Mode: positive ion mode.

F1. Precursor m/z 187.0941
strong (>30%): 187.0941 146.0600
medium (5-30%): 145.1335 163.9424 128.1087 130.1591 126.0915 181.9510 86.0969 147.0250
Likely inorganic or metal-containing ion. This scan alone may not settle the call. RT 0.8 min.

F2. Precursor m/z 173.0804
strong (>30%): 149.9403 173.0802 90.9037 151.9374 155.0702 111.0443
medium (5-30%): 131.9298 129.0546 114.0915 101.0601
Ion formula C8H13O4+; adduct and structure open. May be an in-source fragment. Much of the strong signal is not assigned to this ion. RT 0.7 min.

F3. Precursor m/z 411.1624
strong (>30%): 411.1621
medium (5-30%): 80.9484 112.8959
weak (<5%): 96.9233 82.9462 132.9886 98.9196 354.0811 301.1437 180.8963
Ion formula C18H28NaO9+; adduct and structure open. This ion alone may not settle the call. RT 0.7 min.

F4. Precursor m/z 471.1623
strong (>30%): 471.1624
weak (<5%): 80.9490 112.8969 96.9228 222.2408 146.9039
Ion formula C20H32KO10+; adduct and structure open. This ion alone may not settle the call. RT 0.9 min.

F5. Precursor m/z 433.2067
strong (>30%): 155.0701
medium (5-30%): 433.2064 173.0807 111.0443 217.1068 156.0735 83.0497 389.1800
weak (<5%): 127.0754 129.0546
Tentatively 1,4,7,14,17,20-hexaoxacyclohexacosane-8,13,21,26-tetrone, O=C1CCCCC(=O)OCCOCCOC(=O)CCCCC(=O)OCCOCCO1 (C20H32O10, [M+H]+). Likely class: Carboxylic acids and derivatives. RT 0.9 min.
Fragment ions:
- 433.2064 C20H33O10+ precursor
- 389.1800 C18H29O9+
- 129.0546 C6H9O3+
- 127.0754 C7H11O2+
- 111.0443 C6H7O2+
- 83.0497 C5H7O+
Chance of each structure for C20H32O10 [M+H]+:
- 1,4,7,14,17,20-hexaoxacyclohexacosane-8,13,21,26-tetrone, O=C1CCCCC(=O)OCCOCCOC(=O)CCCCC(=O)OCCOCCO1: 67%
- other: 33%

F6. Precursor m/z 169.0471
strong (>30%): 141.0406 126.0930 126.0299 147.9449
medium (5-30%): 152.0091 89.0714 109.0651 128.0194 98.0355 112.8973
Tentative composition C6H10NaO4+. This scan alone may not settle the call. RT 0.9 min.

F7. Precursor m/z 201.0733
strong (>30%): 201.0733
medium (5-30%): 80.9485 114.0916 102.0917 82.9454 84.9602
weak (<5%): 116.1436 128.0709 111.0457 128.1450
Tentative composition C7H14NaO5+. This spectrum alone may not be enough to confirm it. RT 0.8 min.

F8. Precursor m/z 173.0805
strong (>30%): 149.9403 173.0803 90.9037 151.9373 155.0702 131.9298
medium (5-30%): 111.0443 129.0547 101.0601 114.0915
Ion formula C8H13O4+; adduct and structure open. May be an in-source fragment. Much of the strong signal is not assigned to this ion. RT 0.9 min.

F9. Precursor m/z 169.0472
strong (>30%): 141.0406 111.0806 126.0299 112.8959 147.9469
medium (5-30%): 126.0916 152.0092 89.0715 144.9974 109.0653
Tentative composition C6H10NaO4+. This scan alone may not settle the call. RT 0.7 min.

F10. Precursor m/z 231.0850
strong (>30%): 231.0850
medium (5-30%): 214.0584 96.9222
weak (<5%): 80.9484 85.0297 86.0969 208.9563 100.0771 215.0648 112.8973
Tentative composition C9H12N4NaO2+. This scan alone may not settle the call. RT 0.8 min.

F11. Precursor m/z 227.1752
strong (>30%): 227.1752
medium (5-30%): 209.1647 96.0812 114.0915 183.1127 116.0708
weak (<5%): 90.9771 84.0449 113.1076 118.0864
Ion formula C12H23N2O2+; adduct and structure open. This scan alone may not settle the call. RT 0.9 min.
Fragment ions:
- 227.1752 C12H23N2O2+ precursor
- 209.1647 C12H21N2O+
- 183.1127 C9H15N2O2+
- 118.0864 C5H12NO2+
- 116.0708 C5H10NO2+
- 114.0915 C6H12NO+
- 113.1076 C6H13N2+
- 96.0812 C6H10N+
- 84.0449 C4H6NO+

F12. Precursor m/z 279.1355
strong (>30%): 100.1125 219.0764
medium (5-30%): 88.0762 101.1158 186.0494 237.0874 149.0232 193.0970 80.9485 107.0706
[M+H]+ of C14H18N2O4; a weak lead is tyrosyl-proline, NC(Cc1ccc(O)cc1)C(=O)N1CCCC1C(=O)O or something close to it. Likely class: Carboxylic acids and derivatives. This scan alone may not settle the call. RT 0.9 min.
Fragment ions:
- 237.0874 C11H13N2O4+
- 219.0764 C11H11N2O3+
- 193.0970 C10H13N2O2+
- 149.0232 C8H5O3+
- 107.0706 C4H11O3+
- 100.1125 C6H14N+
- 88.0762 C4H10NO+
Chance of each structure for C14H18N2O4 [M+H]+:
- tyrosyl-proline, NC(Cc1ccc(O)cc1)C(=O)N1CCCC1C(=O)O: 30%
- other: 70%

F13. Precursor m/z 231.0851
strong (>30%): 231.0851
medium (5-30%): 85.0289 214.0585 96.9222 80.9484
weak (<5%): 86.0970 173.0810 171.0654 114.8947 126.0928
Likely formula C9H12N4O2 ([M+Na]+, ion C9H12N4NaO2+). This scan alone may not settle the call. RT 0.7 min.
Fragment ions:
- 231.0851 C9H12N4NaO2+ precursor
- 214.0585 C9H9N3NaO2+
- 171.0654 C7H8N4Na+
- 126.0928 C7H12NO+
- 85.0289 C4H5O2+

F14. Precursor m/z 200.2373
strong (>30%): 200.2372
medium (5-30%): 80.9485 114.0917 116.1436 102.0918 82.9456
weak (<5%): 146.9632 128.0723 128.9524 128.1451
Tentative composition C13H30N+. RT 0.8 min.

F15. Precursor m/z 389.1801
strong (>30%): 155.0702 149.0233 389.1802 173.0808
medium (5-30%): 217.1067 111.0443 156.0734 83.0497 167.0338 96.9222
Tentatively 1,4,7,14,17-pentaoxacyclotricosane-8,13,18,23-tetrone, O=C1CCCCC(=O)OCCOC(=O)CCCCC(=O)OCCOCCO1 (C18H28O9, [M+H]+). RT 0.8 min.
Fragment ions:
- 389.1802 C18H29O9+ precursor
- 167.0338 C8H7O4+
- 149.0233 C8H5O3+
- 111.0443 C6H7O2+
- 83.0497 C5H7O+
Chance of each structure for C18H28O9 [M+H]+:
- 1,4,7,14,17-pentaoxacyclotricosane-8,13,18,23-tetrone, O=C1CCCCC(=O)OCCOC(=O)CCCCC(=O)OCCOCCO1: 65%
- other: 35%

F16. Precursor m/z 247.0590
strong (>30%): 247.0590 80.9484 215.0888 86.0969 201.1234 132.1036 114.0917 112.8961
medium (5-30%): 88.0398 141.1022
Tentative composition C9H12KN4O2+. This ion alone may not settle the call. Much of the strong signal is not assigned to this ion. RT 0.7 min.

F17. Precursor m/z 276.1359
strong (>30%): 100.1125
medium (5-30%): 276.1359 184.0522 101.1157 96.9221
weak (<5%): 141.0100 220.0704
By mass alone: 100.1125 C6H14N+. Tentative formulas, best first: C12H23NO4P+, score 0.23. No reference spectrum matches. RT 0.7 min.

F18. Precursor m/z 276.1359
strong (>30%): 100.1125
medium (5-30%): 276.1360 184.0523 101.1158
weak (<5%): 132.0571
By mass alone: 100.1125 C6H14N+. Tentative formulas, best first: C12H23NO4P+, score 0.37. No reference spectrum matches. RT 0.8 min.

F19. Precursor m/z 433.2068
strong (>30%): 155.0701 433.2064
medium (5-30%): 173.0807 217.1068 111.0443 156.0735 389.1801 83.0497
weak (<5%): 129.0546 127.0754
Tentatively 1,4,7,14,17,20-hexaoxacyclohexacosane-8,13,21,26-tetrone, O=C1CCCCC(=O)OCCOCCOC(=O)CCCCC(=O)OCCOCCO1 (C20H32O10, [M+H]+). Likely class: Carboxylic acids and derivatives. RT 0.7 min.
Fragment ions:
- 433.2064 C20H33O10+ precursor
- 389.1801 C18H29O9+
- 129.0546 C6H9O3+
- 127.0754 C7H11O2+
- 111.0443 C6H7O2+
- 83.0497 C5H7O+
Chance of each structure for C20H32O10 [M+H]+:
- 1,4,7,14,17,20-hexaoxacyclohexacosane-8,13,21,26-tetrone, O=C1CCCCC(=O)OCCOCCOC(=O)CCCCC(=O)OCCOCCO1: 67%
- other: 33%

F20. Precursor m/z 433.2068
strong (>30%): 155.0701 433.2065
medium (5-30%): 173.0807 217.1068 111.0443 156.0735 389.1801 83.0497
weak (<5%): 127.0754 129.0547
Tentatively 1,4,7,14,17,20-hexaoxacyclohexacosane-8,13,21,26-tetrone, O=C1CCCCC(=O)OCCOCCOC(=O)CCCCC(=O)OCCOCCO1 (C20H32O10, [M+H]+). Likely class: Carboxylic acids and derivatives. RT 0.8 min.
Fragment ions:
- 433.2065 C20H33O10+ precursor
- 389.1801 C18H29O9+
- 129.0547 C6H9O3+
- 127.0754 C7H11O2+
- 111.0443 C6H7O2+
- 83.0497 C5H7O+
Chance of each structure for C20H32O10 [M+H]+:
- 1,4,7,14,17,20-hexaoxacyclohexacosane-8,13,21,26-tetrone, O=C1CCCCC(=O)OCCOCCOC(=O)CCCCC(=O)OCCOCCO1: 67%
- other: 33%

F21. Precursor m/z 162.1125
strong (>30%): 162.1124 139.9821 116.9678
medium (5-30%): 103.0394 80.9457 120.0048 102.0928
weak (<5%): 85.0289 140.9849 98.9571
Ion formula C7H16NO3+; adduct and structure open. RT 0.8 min.

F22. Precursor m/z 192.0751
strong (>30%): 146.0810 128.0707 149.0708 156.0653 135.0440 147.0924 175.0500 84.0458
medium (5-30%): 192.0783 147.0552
Tentative composition C9H10N3O2+. This scan alone may not settle the call. RT 0.8 min.

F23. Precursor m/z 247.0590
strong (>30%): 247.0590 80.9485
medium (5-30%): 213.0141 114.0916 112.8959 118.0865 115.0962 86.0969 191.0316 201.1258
By mass alone: 118.0865 C5H12NO2+, 86.0969 C5H12N+. No confident formula. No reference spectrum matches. RT 0.8 min.

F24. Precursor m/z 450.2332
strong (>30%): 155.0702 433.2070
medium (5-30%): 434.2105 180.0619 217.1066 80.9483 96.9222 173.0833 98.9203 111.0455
[M+NH4]+ of C20H32O10, probably 1,4,7,14,17,20-hexaoxacyclohexacosane-8,13,21,26-tetrone, O=C1CCCCC(=O)OCCOCCOC(=O)CCCCC(=O)OCCOCCO1. Likely class: Carboxylic acids and derivatives. RT 0.7 min.
Fragment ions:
- 433.2070 C20H33O10+
- 111.0455 C6H7O2+
Chance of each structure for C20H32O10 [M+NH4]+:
- 1,4,7,14,17,20-hexaoxacyclohexacosane-8,13,21,26-tetrone, O=C1CCCCC(=O)OCCOCCOC(=O)CCCCC(=O)OCCOCCO1: 71%
- other: 29%

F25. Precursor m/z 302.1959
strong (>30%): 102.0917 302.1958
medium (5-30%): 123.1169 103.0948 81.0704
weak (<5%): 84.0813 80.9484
Tentatively CC1(C)CC(OC(=O)CCC(=O)O)CC(C)(C)N1CCO (C15H27NO5, [M+H]+). RT 0.8 min.
Fragment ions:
- 302.1958 C15H28NO5+ precursor
- 123.1169 C9H15+
- 102.0917 C5H12NO+
- 84.0813 C5H10N+
- 81.0704 C6H9+
Chance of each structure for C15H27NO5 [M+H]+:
- CC1(C)CC(OC(=O)CCC(=O)O)CC(C)(C)N1CCO: 66%
- CC1(C)CC(O)CC(C)(C)N1CCOC(=O)CCC(=O)O: 5%
- CCON1C(C)(C)CC(OC(=O)CCC(=O)O)CC1(C)C: 4%
- CC(O)N1C(C)(C)CC(OC(=O)CCC(=O)O)CC1(C)C: 3%
- other: 22%

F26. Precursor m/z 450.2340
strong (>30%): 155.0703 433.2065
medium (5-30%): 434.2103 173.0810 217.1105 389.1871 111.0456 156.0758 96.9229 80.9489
[M+NH4]+ of C20H32O10, probably 1,4,7,14,17,20-hexaoxacyclohexacosane-8,13,21,26-tetrone, O=C1CCCCC(=O)OCCOCCOC(=O)CCCCC(=O)OCCOCCO1. RT 0.9 min.
Fragment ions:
- 433.2065 C20H33O10+
- 111.0456 C6H7O2+
Chance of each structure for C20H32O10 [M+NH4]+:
- 1,4,7,14,17,20-hexaoxacyclohexacosane-8,13,21,26-tetrone, O=C1CCCCC(=O)OCCOCCOC(=O)CCCCC(=O)OCCOCCO1: 73%
- other: 27%

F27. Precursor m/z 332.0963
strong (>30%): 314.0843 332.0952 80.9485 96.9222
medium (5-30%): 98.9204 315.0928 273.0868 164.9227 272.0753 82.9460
Likely formula C11H19NO9 ([M+Na]+, ion C11H19NNaO9+). RT 0.8 min.

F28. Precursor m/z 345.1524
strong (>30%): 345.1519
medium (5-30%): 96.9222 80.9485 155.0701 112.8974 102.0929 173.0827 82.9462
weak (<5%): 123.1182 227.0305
Tentative composition C14H26NaO8+. This ion alone may not settle the call. RT 0.9 min.

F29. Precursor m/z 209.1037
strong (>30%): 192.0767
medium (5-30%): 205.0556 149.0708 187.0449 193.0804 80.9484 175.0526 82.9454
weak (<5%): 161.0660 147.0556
Tentative composition C9H13N4O2+. This scan alone may not settle the call. RT 0.9 min.
Fragment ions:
- 192.0767 C9H10N3O2+
- 149.0708 C8H9N2O+
- 147.0556 C8H7N2O+
Chance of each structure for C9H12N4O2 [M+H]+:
- [3-(carbamoylamino)-4-methylphenyl]urea, Cc1ccc(NC(N)=O)cc1NC(N)=O: 33%
- other: 67%

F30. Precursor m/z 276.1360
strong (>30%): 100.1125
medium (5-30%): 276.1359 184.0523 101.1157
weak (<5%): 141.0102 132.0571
By mass alone: 100.1125 C6H14N+. Tentative formulas, best first: C12H23NO4P+, score 0.24. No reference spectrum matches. RT 0.9 min.

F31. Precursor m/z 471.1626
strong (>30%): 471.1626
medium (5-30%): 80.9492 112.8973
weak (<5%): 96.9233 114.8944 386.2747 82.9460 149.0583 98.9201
Tentative composition C20H32KO10+. This ion alone may not settle the call. RT 0.8 min.

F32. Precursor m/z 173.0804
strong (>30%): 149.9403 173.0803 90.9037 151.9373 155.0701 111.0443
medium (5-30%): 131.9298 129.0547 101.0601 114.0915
Ion formula C8H13O4+; adduct and structure open. Much of the strong signal is not assigned to this ion. RT 0.8 min.

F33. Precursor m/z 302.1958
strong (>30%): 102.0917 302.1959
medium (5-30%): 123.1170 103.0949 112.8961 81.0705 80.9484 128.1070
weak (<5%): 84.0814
Tentatively CC1(C)CC(OC(=O)CCC(=O)O)CC(C)(C)N1CCO (C15H27NO5, [M+H]+). RT 0.7 min.
Fragment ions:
- 302.1959 C15H28NO5+ precursor
- 128.1070 C7H14NO+
- 123.1170 C9H15+
- 102.0917 C5H12NO+
- 84.0814 C5H10N+
- 81.0705 C6H9+
Chance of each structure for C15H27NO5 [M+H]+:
- CC1(C)CC(OC(=O)CCC(=O)O)CC(C)(C)N1CCO: 65%
- CC1(C)CC(O)CC(C)(C)N1CCOC(=O)CCC(=O)O: 5%
- CCON1C(C)(C)CC(OC(=O)CCC(=O)O)CC1(C)C: 4%
- CC(O)N1C(C)(C)CC(OC(=O)CCC(=O)O)CC1(C)C: 3%
- other: 23%

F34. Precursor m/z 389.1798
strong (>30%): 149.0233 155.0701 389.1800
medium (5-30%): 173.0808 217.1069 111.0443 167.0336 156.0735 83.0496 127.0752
Tentatively 1,4,7,14,17-pentaoxacyclotricosane-8,13,18,23-tetrone, O=C1CCCCC(=O)OCCOC(=O)CCCCC(=O)OCCOCCO1 (C18H28O9, [M+H]+). RT 0.9 min.
Fragment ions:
- 389.1800 C18H29O9+ precursor
- 167.0336 C8H7O4+
- 149.0233 C8H5O3+
- 127.0752 C7H11O2+
- 111.0443 C6H7O2+
- 83.0496 C5H7O+
Chance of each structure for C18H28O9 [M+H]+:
- 1,4,7,14,17-pentaoxacyclotricosane-8,13,18,23-tetrone, O=C1CCCCC(=O)OCCOC(=O)CCCCC(=O)OCCOCCO1: 65%
- other: 35%

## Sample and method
Species: Homo sapiens
Instrument: Q Exactive
Preparation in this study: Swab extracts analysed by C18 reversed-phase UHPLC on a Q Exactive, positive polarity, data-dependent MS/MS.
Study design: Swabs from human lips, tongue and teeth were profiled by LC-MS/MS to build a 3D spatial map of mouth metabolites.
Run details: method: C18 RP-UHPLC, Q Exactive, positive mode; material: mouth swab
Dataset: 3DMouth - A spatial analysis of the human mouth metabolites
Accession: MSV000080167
